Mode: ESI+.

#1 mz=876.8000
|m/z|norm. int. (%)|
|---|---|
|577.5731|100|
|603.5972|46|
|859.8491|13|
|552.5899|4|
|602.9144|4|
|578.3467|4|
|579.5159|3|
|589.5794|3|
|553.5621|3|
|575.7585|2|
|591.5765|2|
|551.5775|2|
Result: Ion formula C55H106NO6+; adduct and structure open. This scan alone may not settle the call. Retention 1685 s.

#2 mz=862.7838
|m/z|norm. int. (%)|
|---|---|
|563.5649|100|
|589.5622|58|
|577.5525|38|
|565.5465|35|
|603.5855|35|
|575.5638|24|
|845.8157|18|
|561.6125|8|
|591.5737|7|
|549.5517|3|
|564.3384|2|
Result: Ion formula C54H104NO6+; adduct and structure open. This scan alone may not settle the call. Retention 1681 s.

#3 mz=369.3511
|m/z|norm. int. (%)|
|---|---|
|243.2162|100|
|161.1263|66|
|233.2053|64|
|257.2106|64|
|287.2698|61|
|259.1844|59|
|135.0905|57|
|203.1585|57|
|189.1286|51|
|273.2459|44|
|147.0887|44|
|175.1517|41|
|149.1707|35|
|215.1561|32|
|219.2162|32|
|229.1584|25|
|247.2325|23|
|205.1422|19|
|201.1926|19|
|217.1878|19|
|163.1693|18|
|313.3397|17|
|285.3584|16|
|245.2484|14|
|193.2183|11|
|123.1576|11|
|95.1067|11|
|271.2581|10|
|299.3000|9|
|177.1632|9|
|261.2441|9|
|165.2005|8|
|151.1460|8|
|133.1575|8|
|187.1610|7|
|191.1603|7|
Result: Ion formula probably C27H45+. This scan alone may not settle the call. Some main peaks are unassigned, so the spectrum may be mixed. Retention 1689 s.

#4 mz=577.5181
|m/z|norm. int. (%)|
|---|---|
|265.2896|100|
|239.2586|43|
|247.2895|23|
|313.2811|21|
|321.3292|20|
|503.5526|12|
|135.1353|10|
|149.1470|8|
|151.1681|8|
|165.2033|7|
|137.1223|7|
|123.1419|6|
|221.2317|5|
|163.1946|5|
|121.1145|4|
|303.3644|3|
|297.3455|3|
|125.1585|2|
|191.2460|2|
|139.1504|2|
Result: Ion formula probably C37H69O4+. Retention 1687 s.

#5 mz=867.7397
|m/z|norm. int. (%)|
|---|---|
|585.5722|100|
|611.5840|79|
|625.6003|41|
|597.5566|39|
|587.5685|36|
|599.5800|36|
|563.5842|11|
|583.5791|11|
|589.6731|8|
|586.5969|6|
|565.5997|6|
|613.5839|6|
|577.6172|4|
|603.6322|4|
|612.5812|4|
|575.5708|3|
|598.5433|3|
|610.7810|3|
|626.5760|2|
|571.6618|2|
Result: Ion formula C54H100NaO6+; adduct and structure open. This scan alone may not settle the call. Retention 1682 s.

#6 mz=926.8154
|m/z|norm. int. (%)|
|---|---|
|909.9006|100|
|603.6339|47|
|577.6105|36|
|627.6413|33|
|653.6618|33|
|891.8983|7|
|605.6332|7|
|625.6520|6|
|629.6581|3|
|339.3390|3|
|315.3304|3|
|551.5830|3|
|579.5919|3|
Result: Ion formula probably C59H108NO6+. Retention 1683 s.

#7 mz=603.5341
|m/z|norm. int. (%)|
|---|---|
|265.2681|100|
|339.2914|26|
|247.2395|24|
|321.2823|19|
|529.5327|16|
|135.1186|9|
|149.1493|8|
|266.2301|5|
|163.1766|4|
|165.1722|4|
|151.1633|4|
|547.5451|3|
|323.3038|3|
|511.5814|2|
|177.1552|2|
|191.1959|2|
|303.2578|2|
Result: Ion formula probably C39H71O4+. Some main peaks are unassigned, so the spectrum may be mixed. Retention 1690 s.

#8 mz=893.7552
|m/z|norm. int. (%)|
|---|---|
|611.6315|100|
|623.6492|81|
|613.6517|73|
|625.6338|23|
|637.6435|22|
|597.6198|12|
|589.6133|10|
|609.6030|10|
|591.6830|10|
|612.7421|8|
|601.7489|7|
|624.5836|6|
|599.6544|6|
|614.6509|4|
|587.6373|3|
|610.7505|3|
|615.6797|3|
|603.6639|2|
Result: Likely formula C56H102O6 ([M+Na]+, ion C56H102NaO6+). Likely class: Glycerolipids. This scan alone may not settle the call. Retention 1683 s.
Peak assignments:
- 591.6830 = C42H87+
- 597.6198 = C39H81O3+
- 611.6315 = C40H83O3+

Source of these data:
Sample origin: Homo sapiens
Acquired on: LTQ Velos ETD
Method: LC-MS/MS lipidomics positive mode
Material: blood plasma
Clinical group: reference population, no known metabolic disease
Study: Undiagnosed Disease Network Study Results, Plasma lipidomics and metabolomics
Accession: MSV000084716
